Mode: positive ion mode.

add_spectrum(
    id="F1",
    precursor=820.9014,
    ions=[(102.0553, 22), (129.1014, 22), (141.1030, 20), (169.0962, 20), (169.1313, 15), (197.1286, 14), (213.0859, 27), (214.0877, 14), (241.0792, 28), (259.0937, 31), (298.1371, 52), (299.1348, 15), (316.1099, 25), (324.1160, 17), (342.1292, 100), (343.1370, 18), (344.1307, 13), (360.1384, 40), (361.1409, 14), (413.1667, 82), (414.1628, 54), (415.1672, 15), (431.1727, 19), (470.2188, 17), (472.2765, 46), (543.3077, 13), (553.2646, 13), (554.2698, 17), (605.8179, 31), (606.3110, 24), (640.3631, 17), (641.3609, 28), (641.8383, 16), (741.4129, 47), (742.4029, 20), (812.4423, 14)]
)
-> Low-mass fragments fit 141.1030 C7H13N2O+, 102.0553 C4H8NO2+. Observed at 3.2 min.

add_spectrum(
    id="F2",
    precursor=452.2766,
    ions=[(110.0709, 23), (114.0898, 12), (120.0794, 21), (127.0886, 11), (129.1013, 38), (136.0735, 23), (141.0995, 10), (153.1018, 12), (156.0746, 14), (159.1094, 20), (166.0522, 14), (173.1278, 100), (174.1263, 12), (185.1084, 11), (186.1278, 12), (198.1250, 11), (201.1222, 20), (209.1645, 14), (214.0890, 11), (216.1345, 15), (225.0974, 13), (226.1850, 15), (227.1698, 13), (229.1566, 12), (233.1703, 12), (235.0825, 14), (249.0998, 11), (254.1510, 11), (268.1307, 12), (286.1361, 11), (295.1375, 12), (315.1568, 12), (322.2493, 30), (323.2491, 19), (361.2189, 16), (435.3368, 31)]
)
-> Best ion formula, uncertain: C21H43NO7P+. The call may need more than this one scan. Much of the strong signal is not assigned to this ion. Observed at 3.7 min.

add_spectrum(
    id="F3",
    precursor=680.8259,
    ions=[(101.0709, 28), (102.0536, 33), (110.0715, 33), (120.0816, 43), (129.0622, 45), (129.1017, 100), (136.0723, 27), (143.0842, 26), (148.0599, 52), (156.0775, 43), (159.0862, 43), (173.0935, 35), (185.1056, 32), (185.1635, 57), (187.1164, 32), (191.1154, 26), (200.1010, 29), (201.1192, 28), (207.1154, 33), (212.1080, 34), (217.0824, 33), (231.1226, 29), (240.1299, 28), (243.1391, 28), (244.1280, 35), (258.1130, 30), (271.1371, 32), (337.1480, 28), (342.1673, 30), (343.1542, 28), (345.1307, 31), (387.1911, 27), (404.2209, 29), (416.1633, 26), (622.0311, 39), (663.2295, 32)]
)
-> Low-mass fragments fit 120.0816 C8H10N+, 102.0536 C4H8NO2+, 101.0709 C4H9N2O+. Commonly read as 120.0816 (phenylalanine immonium), though other structures fit. Observed at 3.7 min.

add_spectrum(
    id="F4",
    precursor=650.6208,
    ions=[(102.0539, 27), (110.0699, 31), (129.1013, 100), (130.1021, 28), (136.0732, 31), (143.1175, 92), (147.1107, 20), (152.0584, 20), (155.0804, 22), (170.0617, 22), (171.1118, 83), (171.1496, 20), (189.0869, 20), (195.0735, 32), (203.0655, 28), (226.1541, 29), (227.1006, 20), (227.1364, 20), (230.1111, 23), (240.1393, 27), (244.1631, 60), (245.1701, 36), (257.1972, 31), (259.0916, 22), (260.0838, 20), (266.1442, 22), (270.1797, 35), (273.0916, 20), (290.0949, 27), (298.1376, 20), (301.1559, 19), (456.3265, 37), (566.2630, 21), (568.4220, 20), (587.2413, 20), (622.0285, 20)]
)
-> Low-mass fragments fit 171.1496 C9H19N2O+, 102.0539 C4H8NO2+. Observed at 3.8 min.

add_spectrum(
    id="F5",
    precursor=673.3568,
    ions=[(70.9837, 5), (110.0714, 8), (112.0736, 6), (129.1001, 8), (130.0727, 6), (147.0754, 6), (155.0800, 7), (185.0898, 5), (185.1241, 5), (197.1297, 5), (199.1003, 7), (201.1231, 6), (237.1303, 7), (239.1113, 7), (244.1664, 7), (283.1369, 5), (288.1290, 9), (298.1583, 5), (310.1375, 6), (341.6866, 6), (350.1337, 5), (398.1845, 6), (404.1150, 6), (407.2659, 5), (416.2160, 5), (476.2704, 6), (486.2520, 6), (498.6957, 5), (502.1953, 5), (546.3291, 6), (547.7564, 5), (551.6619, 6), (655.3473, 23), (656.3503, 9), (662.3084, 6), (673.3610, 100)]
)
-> Precursor loses H2O to 655.3473. Low-mass fragments fit 147.0754 C5H11N2O3+. Observed at 3.9 min.

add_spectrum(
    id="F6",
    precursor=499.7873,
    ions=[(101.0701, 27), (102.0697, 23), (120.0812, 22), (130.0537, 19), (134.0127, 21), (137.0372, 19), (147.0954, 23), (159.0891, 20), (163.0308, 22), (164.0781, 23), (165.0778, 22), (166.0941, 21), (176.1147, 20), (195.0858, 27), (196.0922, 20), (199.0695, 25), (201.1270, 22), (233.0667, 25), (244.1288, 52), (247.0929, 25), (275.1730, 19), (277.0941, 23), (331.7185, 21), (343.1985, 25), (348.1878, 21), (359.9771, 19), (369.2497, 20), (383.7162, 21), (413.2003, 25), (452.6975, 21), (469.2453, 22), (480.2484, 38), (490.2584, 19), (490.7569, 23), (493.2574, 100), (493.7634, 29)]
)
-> Low-mass fragments fit 120.0812 C8H10N+, 101.0701 C4H9N2O+. Commonly read as 120.0812 (phenylalanine immonium), though other structures fit. Observed at 4.6 min.

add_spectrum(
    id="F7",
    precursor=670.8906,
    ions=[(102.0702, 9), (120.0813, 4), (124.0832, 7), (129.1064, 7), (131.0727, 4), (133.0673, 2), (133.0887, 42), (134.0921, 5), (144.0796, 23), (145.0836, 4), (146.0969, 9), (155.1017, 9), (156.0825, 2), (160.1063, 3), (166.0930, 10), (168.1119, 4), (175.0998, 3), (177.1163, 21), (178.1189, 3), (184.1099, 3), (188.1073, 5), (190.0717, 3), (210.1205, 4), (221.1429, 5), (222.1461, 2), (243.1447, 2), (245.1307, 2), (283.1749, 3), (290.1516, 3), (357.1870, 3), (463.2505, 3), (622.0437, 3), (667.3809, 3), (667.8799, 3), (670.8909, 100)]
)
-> Low-mass fragments fit 160.1063 C6H14N3O2+, 146.0969 C10H12N+, 120.0813 C8H10N+. Observed at 5.2 min.

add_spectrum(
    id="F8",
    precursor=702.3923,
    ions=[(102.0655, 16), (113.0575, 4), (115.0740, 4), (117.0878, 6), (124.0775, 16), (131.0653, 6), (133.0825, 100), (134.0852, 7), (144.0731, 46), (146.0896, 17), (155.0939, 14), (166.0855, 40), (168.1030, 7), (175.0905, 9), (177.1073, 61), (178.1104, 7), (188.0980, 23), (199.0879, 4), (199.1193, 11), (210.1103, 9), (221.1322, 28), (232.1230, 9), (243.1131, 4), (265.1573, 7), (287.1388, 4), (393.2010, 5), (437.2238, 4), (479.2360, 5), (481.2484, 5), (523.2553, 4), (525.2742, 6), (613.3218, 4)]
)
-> No confident match or formula. Observed at 5.7 min.

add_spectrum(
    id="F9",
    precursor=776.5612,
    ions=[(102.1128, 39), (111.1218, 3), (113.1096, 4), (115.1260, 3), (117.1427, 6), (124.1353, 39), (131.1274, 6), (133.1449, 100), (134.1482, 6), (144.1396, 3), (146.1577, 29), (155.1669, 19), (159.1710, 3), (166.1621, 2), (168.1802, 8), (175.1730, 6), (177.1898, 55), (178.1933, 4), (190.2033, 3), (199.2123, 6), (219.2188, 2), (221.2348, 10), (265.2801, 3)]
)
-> Low-mass fragments fit 133.1449 C5H17N4+, 131.1274 C5H15N4+. Observed at 6.2 min.

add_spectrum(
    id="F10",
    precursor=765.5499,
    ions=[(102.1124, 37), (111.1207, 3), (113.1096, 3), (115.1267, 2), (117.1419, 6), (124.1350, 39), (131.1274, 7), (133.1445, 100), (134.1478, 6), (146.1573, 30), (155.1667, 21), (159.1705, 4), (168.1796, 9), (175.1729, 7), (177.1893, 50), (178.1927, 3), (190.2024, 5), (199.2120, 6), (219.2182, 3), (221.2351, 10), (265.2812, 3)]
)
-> Low-mass fragments fit 133.1445 C5H17N4+, 131.1274 C5H15N4+. Observed at 6.2 min.

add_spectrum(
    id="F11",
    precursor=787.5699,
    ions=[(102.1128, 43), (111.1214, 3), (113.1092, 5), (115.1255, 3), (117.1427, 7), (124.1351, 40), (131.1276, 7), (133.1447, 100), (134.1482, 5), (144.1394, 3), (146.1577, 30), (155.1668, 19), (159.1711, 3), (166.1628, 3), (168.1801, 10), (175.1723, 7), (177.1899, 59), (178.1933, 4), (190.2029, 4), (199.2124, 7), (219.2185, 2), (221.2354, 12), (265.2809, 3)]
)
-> Low-mass fragments fit 133.1447 C5H17N4+, 131.1276 C5H15N4+. Observed at 6.2 min.

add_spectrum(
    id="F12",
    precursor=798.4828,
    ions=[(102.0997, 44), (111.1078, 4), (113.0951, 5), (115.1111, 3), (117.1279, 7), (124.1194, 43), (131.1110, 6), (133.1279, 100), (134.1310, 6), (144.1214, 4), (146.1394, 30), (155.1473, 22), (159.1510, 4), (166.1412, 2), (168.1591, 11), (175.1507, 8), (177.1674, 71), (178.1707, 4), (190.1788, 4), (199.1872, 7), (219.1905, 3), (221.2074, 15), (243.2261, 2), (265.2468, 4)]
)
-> Low-mass fragments fit 146.1394 C5H16N5+, 117.1279 C7H17O+. Observed at 6.2 min.

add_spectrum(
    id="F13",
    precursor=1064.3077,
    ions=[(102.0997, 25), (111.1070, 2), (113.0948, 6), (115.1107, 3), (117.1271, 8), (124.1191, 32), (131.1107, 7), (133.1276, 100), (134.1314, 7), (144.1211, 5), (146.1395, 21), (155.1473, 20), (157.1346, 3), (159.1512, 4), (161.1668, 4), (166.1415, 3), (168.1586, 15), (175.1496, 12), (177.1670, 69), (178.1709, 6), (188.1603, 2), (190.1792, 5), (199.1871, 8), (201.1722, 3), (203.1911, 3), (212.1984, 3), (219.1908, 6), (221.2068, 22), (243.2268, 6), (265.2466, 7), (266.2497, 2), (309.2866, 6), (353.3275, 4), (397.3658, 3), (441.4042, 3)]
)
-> Low-mass fragments fit 146.1395 C5H16N5+, 117.1271 C7H17O+. Observed at 6.2 min.

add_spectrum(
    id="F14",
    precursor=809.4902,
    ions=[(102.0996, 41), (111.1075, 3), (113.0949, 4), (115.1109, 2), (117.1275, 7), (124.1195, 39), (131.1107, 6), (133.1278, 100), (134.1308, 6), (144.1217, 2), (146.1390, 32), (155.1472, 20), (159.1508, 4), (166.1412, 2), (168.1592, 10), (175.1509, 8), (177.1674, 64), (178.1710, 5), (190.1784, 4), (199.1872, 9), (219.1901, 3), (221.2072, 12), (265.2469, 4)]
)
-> Low-mass fragments fit 146.1390 C5H16N5+, 117.1275 C7H17O+. Observed at 6.2 min.

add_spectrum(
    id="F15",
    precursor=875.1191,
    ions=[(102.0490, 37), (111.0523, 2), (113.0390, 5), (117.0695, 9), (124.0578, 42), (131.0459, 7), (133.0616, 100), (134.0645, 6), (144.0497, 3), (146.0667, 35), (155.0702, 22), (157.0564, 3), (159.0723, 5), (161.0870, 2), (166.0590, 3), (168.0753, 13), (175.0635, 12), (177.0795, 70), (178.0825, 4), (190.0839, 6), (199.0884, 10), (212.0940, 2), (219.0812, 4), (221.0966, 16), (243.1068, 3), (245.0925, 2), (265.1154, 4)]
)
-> Low-mass fragments fit 117.0695 C9H9+, 113.0390 C9H5+. Observed at 6.3 min.

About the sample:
Source: Homo sapiens
Mass spectrometer: maXis
Sample: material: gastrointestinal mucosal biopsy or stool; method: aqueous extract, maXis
Project: Human dataset
Tags: Human, Gastrointestinal tract
